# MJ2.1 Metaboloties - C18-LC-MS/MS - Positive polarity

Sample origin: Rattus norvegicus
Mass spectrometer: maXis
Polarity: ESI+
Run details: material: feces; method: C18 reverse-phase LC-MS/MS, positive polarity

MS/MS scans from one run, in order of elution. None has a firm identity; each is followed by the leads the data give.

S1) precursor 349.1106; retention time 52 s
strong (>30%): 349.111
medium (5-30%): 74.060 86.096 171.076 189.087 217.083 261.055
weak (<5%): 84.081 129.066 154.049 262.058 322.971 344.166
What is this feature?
By mass alone: 171.076 C7H11N2O3+, 129.066 C5H9N2O2+, 86.096 C5H12N+, 84.081 C5H10N+, 74.060 C3H8NO+.

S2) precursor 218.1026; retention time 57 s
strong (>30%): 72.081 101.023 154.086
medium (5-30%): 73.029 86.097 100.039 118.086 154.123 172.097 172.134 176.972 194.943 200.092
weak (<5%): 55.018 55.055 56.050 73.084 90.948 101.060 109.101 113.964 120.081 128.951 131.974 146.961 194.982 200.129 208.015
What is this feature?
Likely 2-(3-carboxypropanoylamino)-3-methylbutanoic acid, CC(C)C(NC(=O)CCC(=O)O)C(=O)O (C9H15NO5, [M+H]+). Likely class: Carboxylic acids and derivatives.
Chance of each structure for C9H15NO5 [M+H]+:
0.71 2-(3-carboxypropanoylamino)-3-methylbutanoic acid, CC(C)C(NC(=O)CCC(=O)O)C(=O)O
0.29 other
Peaks:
200.092 = C9H14NO4+ (loss of H2O)
172.097 = C8H14NO3+ (loss of CH2O2)
154.086 = C8H12NO2+ (loss of CH2O2 + H2O)
118.086 = C5H12NO2+ from *NC(C(=O)O)C(C)C
101.023 = C4H5O3+ from *C(=O)CCC(=O)O
100.039 = C4H6NO2+
86.097 = C5H12N+
73.029 = C3H5O2+
72.081 = C4H10N+ valine immonium
55.055 = C4H7+

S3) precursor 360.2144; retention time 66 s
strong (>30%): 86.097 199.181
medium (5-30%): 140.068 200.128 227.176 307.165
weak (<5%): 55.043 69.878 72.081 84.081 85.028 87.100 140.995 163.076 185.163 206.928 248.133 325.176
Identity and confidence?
Tentatively Leu-Leu-Asp, CC(C)CC(N)C(=O)NC(CC(C)C)C(=O)NC(CC(=O)O)C(=O)O or a related isomer (C16H29N3O6, [M+H]+).
Chance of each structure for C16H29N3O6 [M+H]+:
0.30 Leu-Leu-Asp, CC(C)CC(N)C(=O)NC(CC(C)C)C(=O)NC(CC(=O)O)C(=O)O
0.07 Leu-Ile-Asp, CCC(C)C(NC(=O)C(N)CC(C)C)C(=O)NC(CC(=O)O)C(=O)O
0.05 Ile-Leu-Asp, CCC(C)C(N)C(=O)NC(CC(C)C)C(=O)NC(CC(=O)O)C(=O)O
0.05 Ile-Ile-Asp, CCC(C)C(N)C(=O)NC(C(=O)NC(CC(=O)O)C(=O)O)C(C)CC
0.53 other
Peaks:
325.176 = C16H25N2O5+ (loss of H2O + NH3)
307.165 = C16H23N2O4+ (loss of 2 H2O + NH3)
227.176 = C12H23N2O2+
200.128 = C10H18NO3+
199.181 = C11H23N2O+
163.076 = C10H11O2+
86.097 = C5H12N+
72.081 = C4H10N+

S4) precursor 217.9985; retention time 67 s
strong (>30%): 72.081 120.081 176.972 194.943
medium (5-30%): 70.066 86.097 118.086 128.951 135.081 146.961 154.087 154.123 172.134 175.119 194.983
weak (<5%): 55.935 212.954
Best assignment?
Reads as inorganic or metal-containing ion.

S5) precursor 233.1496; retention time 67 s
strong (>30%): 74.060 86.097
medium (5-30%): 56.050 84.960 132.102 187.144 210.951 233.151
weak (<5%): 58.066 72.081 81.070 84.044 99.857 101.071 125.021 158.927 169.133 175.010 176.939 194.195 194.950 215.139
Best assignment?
C10H21N2O4+; most likely C10H20N2O4 as [M+H]+. No structure assigned. Likely class: Carboxylic acids and derivatives.
Chance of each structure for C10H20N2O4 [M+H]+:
0.30 Threonylleucine, CC(C)CC(NC(=O)C(N)C(C)O)C(=O)O
0.10 Thr-Ile, CCC(C)C(NC(=O)C(N)C(C)O)C(=O)O
0.60 other
Peaks:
233.151 = precursor
187.144 = C9H19N2O2+ (loss of CH2O2)
132.102 = C6H14NO2+
86.097 = C5H12N+
74.060 = C3H8NO+
56.050 = C3H6N+

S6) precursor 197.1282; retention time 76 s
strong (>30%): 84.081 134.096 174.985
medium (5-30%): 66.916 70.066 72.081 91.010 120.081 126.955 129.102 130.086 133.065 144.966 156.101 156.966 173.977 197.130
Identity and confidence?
Best ion formula, uncertain: C10H17N2O2+.
Chance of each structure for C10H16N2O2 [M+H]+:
0.47 alpha-Amino-1H-pyrrole-1-hexanoic acid, NC(CCCCn1cccc1)C(=O)O
0.53 other
Peaks:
197.130 = precursor
156.101 = C8H14NO2+ (loss of C2H3N)
134.096 = C9H12N+ (loss of CH5NO2)
133.065 = C9H9O+ (loss of CH8N2O)
130.086 = C6H12NO2+ (loss of C4H5N)
129.102 = C6H13N2O+ (loss of C4H4O)
120.081 = C8H10N+ (loss of C2H7NO2)
84.081 = C5H10N+
72.081 = C4H10N+
70.066 = C4H8N+

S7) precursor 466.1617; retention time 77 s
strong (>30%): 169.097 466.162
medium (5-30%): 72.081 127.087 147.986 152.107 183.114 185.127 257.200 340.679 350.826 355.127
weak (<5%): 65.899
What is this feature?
By mass alone: 169.097 C8H13N2O2+, 152.107 C9H14NO+, 127.087 C6H11N2O+, 72.081 C4H10N+. Candidate ion formulas, none certain: C19H29N3NaO7S+ (score 0.08, explains 72%).

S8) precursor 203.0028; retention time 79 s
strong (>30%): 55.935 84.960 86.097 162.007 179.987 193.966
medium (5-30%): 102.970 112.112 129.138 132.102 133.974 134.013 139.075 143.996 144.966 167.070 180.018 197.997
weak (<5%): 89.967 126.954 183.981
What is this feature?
No annotation.

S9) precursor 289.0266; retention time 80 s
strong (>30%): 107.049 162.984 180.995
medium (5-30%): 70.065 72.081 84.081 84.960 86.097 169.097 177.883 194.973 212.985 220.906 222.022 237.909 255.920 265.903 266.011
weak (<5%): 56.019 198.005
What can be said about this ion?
Reads as inorganic or metal-containing ion. This scan alone may not settle the call.

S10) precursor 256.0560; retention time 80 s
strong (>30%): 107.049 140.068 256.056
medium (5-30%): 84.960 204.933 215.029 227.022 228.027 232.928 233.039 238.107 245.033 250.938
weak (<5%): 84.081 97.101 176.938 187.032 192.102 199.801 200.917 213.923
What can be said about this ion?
Unassigned.

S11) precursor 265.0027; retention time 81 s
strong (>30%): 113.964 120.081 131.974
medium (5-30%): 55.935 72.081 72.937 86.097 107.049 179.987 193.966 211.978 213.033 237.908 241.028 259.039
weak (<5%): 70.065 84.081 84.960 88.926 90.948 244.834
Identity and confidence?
Reads as iron adduct ion (FeC11H10N2ONa+).

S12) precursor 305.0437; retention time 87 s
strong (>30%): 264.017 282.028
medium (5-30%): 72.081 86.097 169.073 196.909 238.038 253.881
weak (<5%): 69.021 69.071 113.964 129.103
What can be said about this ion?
By mass alone: 86.097 C5H12N+, 72.081 C4H10N+.

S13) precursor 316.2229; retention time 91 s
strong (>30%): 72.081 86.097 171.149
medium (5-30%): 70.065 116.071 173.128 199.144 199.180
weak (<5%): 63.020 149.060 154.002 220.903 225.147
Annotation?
Tentatively CC(C)C(N)C(=O)NC(C(=O)NC(C(=O)O)C(C)C)C(C)C or a related isomer (C15H29N3O4, [M+H]+). Likely class: Polypeptides.
Chance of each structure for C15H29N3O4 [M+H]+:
0.70 CC(C)C(N)C(=O)NC(C(=O)NC(C(=O)O)C(C)C)C(C)C
0.30 other
Peaks:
199.180 = C11H23N2O+
199.144 = C10H19N2O2+
173.128 = C8H17N2O2+
171.149 = C9H19N2O+
149.060 = C9H9O2+
116.071 = C5H10NO2+
86.097 = C5H12N+
72.081 = C4H10N+
70.065 = C4H8N+

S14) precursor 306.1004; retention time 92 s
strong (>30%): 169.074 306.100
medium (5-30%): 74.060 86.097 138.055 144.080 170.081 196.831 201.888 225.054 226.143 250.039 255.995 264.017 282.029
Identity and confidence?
Losses from the precursor: SO3 to 226.143. Candidate ion formulas, none certain: C12H20NO6S+ (score 0.55, explains 61%). The first would be C12H19NO6S as [M+H]+. Under C12H20NO6S+: peaks explained: 250.039 C8H12NO6S+, 226.143 C12H20NO3+, 170.081 C8H12NO3+, 138.055 C7H8NO2+, 86.097 C5H12N+, 74.060 C3H8NO+.

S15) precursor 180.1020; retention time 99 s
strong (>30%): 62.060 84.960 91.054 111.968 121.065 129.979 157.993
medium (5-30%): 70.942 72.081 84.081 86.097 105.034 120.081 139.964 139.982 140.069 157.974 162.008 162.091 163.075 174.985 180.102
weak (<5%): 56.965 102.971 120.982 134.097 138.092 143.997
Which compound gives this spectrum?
C10H14NO2+; most likely C10H13NO2 as [M+H]+. No structure assigned.
Peaks:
180.102 = precursor
163.075 = C10H11O2+ (loss of NH3)
162.091 = C10H12NO+ (loss of H2O)
138.092 = C8H12NO+ (loss of C2H2O)
134.097 = C9H12N+ (loss of CH2O2)
121.065 = C8H9O+ (loss of C2H5NO)
120.081 = C8H10N+ (loss of C2H4O2)
105.034 = C7H5O+ (loss of C3H9NO)
91.054 = C7H7+ (loss of C3H7NO2)
84.081 = C5H10N+ (loss of C5H4O2)
72.081 = C4H10N+
62.060 = C2H8NO+

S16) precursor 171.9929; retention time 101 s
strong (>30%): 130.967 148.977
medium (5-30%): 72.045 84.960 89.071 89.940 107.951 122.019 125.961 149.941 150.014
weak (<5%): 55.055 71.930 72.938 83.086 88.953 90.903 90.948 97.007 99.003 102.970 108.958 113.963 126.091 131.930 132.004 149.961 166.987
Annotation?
Reads as inorganic or metal-containing ion.

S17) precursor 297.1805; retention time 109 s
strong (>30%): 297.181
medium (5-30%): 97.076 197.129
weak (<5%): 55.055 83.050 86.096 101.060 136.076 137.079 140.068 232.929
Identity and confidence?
Best ion formula, uncertain: C15H25N2O4+. This scan alone may not settle the call.
Peaks:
297.181 = precursor
197.129 = C10H17N2O2+
136.076 = C8H10NO+
101.060 = C5H9O2+
97.076 = C5H9N2+
86.096 = C5H12N+
55.055 = C4H7+

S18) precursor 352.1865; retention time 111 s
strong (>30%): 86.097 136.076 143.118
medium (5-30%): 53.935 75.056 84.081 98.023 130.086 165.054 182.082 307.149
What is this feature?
Tentatively Gly-Ile-Tyr, CCC(C)C(NC(=O)CN)C(=O)NC(Cc1ccc(O)cc1)C(=O)O or a related isomer (C17H25N3O5, [M+H]+).
Chance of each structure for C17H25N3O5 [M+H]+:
0.20 Gly-Leu-Tyr, CC(C)CC(NC(=O)CN)C(=O)NC(Cc1ccc(O)cc1)C(=O)O
0.12 Gly-Ile-Tyr, CCC(C)C(NC(=O)CN)C(=O)NC(Cc1ccc(O)cc1)C(=O)O
0.68 other
Peaks:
182.082 = C9H12NO3+
165.054 = C9H9O3+
143.118 = C7H15N2O+
136.076 = C8H10NO+
130.086 = C6H12NO2+
98.023 = C4H4NO2+
86.097 = C5H12N+
84.081 = C5H10N+
75.056 = C2H7N2O+

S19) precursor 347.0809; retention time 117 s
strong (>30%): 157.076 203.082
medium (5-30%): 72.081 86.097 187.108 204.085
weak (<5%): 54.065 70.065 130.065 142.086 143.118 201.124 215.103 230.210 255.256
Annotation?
Candidate ion formulas, none certain: C15H15N4O4S+ (score 0.76, explains 88%). The first would be C15H14N4O4S as [M+H]+. Under C15H15N4O4S+: peaks explained: 203.082 C11H11N2O2+, 157.076 C10H9N2+.
